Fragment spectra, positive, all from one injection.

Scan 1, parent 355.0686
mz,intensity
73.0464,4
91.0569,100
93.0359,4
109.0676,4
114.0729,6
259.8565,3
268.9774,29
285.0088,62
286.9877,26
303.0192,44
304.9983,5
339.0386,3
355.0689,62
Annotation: Reads as siloxane background ion. A better scan would help confirm this. Estimated probability 0.93. Observed at 0.3 min.

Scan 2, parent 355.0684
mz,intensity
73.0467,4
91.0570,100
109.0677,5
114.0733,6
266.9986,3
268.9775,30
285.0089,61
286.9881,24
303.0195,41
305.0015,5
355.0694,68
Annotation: Reads as siloxane background ion. A better scan would help confirm this. Estimated probability 0.93. Observed at 0.3 min.

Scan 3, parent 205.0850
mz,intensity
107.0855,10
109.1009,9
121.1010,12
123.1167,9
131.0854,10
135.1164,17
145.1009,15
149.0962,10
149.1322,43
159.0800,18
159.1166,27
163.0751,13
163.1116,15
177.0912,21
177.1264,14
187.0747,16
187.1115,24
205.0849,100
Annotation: Composition C12H13O3+; not identified further. A better scan would help confirm this. Estimated probability 0.97. Observed at 0.4 min.
Peak formulas, by exact mass: 205.0849 C12H13O3+ precursor; 187.0747 C12H11O2+ loss of H2O; 177.0912 C11H13O2+ loss of CO; 163.0751 C10H11O2+ loss of C2H2O; 159.0800 C11H11O+ loss of CH2O2; 149.0962 C10H13O+ loss of C2O2; 131.0854 C10H11+ loss of C2H2O3; 121.1010 C9H13+ loss of C3O3; 107.0855 C8H11+ loss of C4H2O3

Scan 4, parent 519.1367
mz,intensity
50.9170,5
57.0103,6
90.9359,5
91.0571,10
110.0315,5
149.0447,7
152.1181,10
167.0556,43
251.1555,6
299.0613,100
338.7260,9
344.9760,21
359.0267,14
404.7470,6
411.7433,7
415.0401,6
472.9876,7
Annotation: Reads as siloxane background ion. Estimated probability 0.95. Observed at 0.4 min.

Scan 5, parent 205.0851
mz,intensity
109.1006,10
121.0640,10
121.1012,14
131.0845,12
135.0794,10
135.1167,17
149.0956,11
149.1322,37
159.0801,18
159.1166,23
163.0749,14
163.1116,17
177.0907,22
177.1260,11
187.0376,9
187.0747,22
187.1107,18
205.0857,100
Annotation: Composition C12H13O3+; not identified further. Estimated probability 0.91. Observed at 0.4 min.
Peak formulas, by exact mass: 205.0857 C12H13O3+ precursor; 187.0747 C12H11O2+ loss of H2O; 177.0907 C11H13O2+ loss of CO; 163.0749 C10H11O2+ loss of C2H2O; 159.0801 C11H11O+ loss of CH2O2; 149.0956 C10H13O+ loss of C2O2; 135.0794 C9H11O+ loss of C3H2O2; 131.0845 C10H11+ loss of C2H2O3; 121.1012 C9H13+ loss of C3O3; 121.0640 C8H9O+ loss of C4H4O2

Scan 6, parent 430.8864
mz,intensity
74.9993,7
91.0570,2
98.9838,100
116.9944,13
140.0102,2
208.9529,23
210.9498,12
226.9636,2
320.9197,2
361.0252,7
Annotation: Reads as inorganic or metal-containing ion. Estimated probability 0.80. Observed at 0.5 min.

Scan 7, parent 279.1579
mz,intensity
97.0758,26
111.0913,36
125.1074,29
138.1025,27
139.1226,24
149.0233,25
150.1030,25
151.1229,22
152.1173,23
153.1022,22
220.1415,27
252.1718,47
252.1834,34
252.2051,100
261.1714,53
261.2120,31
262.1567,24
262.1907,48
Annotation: Composition C16H23O4+; not identified further. A better scan would help confirm this. Observed at 0.5 min.

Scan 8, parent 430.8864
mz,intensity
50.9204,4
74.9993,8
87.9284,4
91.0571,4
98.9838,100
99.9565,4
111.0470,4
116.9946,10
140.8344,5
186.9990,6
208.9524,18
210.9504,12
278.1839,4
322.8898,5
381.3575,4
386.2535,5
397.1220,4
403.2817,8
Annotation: Reads as inorganic or metal-containing ion. Estimated probability 0.80. Observed at 0.5 min.

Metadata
Source given for the study: environmental samples
Instrument: LTQ Orbitrap Elite
Preparation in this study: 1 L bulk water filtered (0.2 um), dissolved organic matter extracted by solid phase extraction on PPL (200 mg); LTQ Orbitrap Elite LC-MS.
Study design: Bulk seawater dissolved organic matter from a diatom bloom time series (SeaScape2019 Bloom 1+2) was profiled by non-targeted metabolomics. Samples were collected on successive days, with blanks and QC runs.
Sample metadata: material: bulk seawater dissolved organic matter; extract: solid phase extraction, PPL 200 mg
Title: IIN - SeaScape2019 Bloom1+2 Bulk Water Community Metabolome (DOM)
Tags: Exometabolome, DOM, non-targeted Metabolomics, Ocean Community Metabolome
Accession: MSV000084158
